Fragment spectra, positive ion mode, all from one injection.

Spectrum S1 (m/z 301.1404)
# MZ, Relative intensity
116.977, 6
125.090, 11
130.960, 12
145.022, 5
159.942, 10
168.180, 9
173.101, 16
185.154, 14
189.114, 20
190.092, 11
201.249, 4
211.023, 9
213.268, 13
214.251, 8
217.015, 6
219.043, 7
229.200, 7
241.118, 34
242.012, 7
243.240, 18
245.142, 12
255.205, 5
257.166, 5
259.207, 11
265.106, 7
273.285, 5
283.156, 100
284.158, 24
Best ion formula, uncertain: C16H22NaO4+. Eluted at 25.6 min.

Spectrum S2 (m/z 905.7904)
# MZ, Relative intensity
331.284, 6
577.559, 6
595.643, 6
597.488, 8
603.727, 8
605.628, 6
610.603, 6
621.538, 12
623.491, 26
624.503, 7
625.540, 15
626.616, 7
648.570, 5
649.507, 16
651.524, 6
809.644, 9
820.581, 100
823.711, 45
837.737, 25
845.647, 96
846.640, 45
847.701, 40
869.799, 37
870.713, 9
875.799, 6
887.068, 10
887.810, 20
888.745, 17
Best ion formula, uncertain: C55H105N2O7+. Another ion of the same compound would help confirm this. Eluted at 25.8 min.

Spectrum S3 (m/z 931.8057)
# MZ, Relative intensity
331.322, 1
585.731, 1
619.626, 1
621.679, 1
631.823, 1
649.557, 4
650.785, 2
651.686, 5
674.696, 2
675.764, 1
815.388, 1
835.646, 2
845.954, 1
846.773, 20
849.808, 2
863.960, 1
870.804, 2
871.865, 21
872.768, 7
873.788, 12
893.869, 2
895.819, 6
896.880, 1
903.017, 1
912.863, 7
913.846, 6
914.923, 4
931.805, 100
Best ion formula, uncertain: C57H107N2O7+. Another ion of the same compound would help confirm this. Eluted at 25.9 min.

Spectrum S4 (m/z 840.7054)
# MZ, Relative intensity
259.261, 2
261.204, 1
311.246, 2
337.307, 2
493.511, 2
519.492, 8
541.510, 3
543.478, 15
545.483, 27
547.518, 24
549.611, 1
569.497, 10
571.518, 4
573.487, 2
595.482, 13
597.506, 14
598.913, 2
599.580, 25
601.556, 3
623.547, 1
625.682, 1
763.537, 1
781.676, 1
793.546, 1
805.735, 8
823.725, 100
Best ion formula, uncertain: C53H94NO6+. Eluted at 25.9 min.

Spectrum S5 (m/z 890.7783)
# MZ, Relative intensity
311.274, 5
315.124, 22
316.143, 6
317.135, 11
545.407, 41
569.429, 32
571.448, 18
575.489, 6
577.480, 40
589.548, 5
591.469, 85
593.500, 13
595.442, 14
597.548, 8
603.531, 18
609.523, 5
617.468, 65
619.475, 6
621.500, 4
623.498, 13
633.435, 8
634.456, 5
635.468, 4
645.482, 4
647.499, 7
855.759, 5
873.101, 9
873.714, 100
Best ion formula, uncertain: C55H104NO7+. A better scan would help confirm this. Eluted at 25.9 min.

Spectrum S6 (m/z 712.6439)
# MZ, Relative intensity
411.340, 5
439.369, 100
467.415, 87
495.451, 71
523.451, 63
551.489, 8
Best ion formula, uncertain: C43H86NO6+. A better scan would help confirm this. Eluted at 26.0 min.

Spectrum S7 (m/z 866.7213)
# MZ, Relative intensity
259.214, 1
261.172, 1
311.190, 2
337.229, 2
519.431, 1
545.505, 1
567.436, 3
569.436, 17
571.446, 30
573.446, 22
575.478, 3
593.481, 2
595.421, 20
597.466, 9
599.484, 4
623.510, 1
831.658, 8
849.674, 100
Best ion formula, uncertain: C55H96NO6+. A better scan would help confirm this. Some main peaks are unassigned, so the spectrum may be mixed. Eluted at 26.0 min.

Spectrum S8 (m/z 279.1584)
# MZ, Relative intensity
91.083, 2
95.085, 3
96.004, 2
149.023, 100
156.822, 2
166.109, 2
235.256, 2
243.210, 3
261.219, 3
Tentatively Dibutyl phthalate, CCCCOC(=O)c1ccccc1C(=O)OCCCC or a related isomer (C16H22O4, [M+H]+). Likely class: Benzene and substituted derivatives. Eluted at 26.0 min.
Peaks: 149.023 C8H5O3+
Ranked candidates for C16H22O4 [M+H]+: Dibutyl phthalate, CCCCOC(=O)c1ccccc1C(=O)OCCCC 0.51 | Diisobutyl phthalate, CC(C)COC(=O)c1ccccc1C(=O)OCC(C)C 0.07 | MEHP, CCCCC(CC)COC(=O)c1ccccc1C(=O)O 0.05 | not listed 0.37

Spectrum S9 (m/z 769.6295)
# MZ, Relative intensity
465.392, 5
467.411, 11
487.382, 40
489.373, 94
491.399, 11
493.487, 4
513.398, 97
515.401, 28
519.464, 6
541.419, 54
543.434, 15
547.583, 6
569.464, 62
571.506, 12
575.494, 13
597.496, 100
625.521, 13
Best ion formula, uncertain: C47H86NaO6+. A better scan would help confirm this. Eluted at 26.1 min.

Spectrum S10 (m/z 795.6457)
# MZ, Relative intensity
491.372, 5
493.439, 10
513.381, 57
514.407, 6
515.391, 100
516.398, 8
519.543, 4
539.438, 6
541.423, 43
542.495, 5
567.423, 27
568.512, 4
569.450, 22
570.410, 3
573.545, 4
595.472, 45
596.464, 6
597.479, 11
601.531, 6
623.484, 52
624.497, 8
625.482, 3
Best ion formula, uncertain: C49H88NaO6+. A better scan would help confirm this. Eluted at 26.1 min.

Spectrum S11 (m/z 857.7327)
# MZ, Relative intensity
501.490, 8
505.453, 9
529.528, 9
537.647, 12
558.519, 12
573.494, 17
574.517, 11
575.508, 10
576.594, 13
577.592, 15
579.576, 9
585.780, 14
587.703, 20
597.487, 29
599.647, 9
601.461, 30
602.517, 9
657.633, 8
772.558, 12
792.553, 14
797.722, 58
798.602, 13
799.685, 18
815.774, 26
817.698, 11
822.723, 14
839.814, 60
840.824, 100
Best ion formula, uncertain: C53H97N2O6+. Another ion of the same compound would help confirm this. Eluted at 26.2 min.

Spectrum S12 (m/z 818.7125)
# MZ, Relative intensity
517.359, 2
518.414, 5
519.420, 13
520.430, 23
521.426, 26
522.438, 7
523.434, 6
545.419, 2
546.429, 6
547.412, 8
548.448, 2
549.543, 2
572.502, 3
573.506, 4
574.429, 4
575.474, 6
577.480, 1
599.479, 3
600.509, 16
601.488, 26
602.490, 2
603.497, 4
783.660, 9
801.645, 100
Best ion formula, uncertain: C51H94NO6+. What was isolated is the M+2 isotope of that ion. Eluted at 26.2 min.

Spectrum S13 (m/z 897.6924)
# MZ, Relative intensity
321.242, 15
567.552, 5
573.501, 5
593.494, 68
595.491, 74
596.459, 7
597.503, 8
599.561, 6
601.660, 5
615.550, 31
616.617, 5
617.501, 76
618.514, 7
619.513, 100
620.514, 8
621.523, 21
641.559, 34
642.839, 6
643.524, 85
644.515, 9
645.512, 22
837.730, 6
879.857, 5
Best ion formula, uncertain: C57H94NaO6+. Likely class: Glycerolipids. A better scan would help confirm this. Eluted at 26.2 min.
Peaks: 643.524 C39H72NaO5+ | 615.550 C44H71O+ | 599.561 C37H75O5+ | 597.503 C43H65O+ | 593.494 C40H65O3+ | 567.552 C40H71O+ | 321.242 C20H33O3+

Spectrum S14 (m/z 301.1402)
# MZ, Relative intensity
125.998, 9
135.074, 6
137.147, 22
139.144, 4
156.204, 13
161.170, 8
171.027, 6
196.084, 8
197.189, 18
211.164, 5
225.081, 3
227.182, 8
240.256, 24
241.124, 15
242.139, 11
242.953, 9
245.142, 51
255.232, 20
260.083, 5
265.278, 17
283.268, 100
Best ion formula, uncertain: C16H22NaO4+. A better scan would help confirm this. Eluted at 26.2 min.

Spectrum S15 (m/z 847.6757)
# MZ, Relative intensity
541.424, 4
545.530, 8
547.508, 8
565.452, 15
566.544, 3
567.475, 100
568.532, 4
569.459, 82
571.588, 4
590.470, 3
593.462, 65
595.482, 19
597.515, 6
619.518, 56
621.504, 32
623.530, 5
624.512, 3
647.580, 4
Ion formula C53H92NaO6+; adduct and structure open. A better scan would help confirm this. Eluted at 26.3 min.

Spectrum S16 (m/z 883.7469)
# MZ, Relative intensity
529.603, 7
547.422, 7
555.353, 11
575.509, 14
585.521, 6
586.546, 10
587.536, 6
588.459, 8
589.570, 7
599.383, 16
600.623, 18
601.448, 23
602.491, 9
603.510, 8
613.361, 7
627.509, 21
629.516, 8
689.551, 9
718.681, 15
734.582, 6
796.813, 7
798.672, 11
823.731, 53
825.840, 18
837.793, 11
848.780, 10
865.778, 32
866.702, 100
Best ion formula, uncertain: C55H99N2O6+. Another ion of the same compound would help confirm this. Eluted at 26.3 min.

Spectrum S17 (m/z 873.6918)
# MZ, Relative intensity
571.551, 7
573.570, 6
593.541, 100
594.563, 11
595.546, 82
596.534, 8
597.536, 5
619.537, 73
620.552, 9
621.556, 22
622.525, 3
Ion formula C55H94NaO6+; adduct and structure open. A better scan would help confirm this. Eluted at 26.4 min.

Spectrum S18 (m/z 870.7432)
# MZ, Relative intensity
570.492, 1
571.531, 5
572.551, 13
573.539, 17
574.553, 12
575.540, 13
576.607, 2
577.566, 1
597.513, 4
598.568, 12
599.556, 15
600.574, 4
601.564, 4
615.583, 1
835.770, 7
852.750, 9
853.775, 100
Ion formula C55H98NO6+; adduct and structure open. What was isolated is the M+2 isotope of that ion. Eluted at 26.4 min.

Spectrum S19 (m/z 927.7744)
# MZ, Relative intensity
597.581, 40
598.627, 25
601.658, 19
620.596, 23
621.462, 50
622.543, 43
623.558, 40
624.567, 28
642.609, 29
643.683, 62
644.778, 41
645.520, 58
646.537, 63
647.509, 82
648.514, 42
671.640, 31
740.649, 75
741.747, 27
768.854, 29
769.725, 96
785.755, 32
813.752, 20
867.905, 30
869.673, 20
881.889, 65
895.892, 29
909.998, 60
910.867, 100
Best ion formula, uncertain: C57H103N2O7+. Another ion of the same compound would help confirm this. Eluted at 26.4 min.

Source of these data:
Mass spectrometer: LTQ Velos ETD
Sample: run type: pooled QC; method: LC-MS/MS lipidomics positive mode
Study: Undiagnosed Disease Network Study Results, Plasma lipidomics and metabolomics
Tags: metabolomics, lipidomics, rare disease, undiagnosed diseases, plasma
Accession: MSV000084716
